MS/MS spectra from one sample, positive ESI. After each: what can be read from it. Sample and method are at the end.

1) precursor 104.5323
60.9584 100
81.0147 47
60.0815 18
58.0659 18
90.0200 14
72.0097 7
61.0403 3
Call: No annotation. Retention time: 429 s.

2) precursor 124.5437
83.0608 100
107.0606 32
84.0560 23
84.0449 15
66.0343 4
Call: No confident match or formula. Retention time: 434 s.

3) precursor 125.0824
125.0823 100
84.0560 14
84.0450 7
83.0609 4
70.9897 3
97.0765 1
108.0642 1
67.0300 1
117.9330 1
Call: By mass alone: 97.0765 C5H9N2+, 84.0450 C4H6NO+, 83.0609 C4H7N2+, 67.0300 C3H3N2+. Retention time: 436 s.

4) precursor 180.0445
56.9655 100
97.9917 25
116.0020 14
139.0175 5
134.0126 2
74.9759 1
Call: Probably not a sample metabolite as such: calcium adduct ion, CaC6H10N3O+. Estimated probability 0.90. Retention time: 439 s.

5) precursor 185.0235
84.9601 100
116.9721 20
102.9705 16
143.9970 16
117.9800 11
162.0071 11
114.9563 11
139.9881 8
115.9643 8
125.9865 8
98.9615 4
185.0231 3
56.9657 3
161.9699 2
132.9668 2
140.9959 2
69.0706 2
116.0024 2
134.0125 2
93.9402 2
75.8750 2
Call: Reads as inorganic or metal-containing ion. Estimated probability 0.80. Retention time: 439 s.

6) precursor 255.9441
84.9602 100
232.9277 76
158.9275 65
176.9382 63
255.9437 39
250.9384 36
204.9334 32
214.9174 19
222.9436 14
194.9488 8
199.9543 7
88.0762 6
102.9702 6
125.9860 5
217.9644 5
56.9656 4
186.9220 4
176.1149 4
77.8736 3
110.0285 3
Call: Reads as inorganic or metal-containing ion. Estimated probability 0.80. Retention time: 441 s.

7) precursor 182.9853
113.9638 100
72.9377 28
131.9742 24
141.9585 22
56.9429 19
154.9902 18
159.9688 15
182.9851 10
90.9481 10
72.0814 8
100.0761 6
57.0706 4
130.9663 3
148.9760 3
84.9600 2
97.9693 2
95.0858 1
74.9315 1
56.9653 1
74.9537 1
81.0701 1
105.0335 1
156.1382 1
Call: Reads as inorganic or metal-containing ion. Estimated probability 0.80. Retention time: 441 s.

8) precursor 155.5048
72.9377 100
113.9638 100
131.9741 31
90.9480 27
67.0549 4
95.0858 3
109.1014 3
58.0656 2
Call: Reads as inorganic or metal-containing ion. Estimated probability 0.80. Retention time: 443 s.

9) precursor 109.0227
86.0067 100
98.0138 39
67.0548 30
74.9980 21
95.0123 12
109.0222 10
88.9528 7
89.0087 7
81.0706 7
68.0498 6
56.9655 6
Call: Unknown. Retention time: 443 s.

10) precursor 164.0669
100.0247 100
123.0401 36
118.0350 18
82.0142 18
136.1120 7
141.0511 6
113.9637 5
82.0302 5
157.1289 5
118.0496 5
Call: Probably not a sample metabolite as such: magnesium adduct ion, MgC6H10N3O+. Estimated probability 0.56. Retention time: 443 s.

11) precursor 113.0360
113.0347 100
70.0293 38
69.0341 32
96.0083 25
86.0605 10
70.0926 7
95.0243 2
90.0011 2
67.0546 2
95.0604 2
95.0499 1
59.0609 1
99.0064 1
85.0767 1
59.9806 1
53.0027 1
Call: Tentatively Uracil, O=c1cc[nH]c(=O)[nH]1 (C4H4N2O2, [M+H]+). Estimated probability 0.52. Retention time: 446 s.
Candidates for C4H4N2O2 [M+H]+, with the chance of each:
  Uracil, O=c1cc[nH]c(=O)[nH]1 (0.52)
  something else (0.48)
Assigned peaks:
  70.0293 = C3H4NO+ loss of HNCO
  95.0243 = C4H3N2O+ loss of H2O
  96.0083 = C4H2NO2+ loss of NH3
  113.0347 = C4H5N2O2+ (precursor)

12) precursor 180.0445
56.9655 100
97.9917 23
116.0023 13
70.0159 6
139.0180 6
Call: Probably not a sample metabolite as such: calcium adduct ion, CaC6H10N3O+. Estimated probability 0.90. Retention time: 449 s.

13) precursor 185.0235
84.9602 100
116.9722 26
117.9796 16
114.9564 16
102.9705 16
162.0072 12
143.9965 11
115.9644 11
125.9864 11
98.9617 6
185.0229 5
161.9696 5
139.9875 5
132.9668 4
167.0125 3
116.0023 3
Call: Reads as inorganic or metal-containing ion. Estimated probability 0.80. Retention time: 450 s.

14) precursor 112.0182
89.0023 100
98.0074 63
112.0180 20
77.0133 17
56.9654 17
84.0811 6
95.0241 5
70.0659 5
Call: Not annotated. Retention time: 452 s.

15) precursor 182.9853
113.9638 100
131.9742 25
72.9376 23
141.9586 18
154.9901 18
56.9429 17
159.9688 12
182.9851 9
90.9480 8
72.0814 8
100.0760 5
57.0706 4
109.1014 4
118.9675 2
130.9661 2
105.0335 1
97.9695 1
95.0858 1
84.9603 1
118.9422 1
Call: Reads as inorganic or metal-containing ion. Estimated probability 0.80. Retention time: 452 s.

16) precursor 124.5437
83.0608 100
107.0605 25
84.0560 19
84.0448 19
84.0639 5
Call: Unassigned. Retention time: 456 s.

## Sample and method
MS platform: Q Exactive Plus
Setting: city: Blue Springs
Method: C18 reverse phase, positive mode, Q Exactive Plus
Material: backyard soil
State: MO
Extract: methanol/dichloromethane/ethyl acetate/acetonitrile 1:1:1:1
Study: Universtiy of Oklahoma USA soils 2019
MassIVE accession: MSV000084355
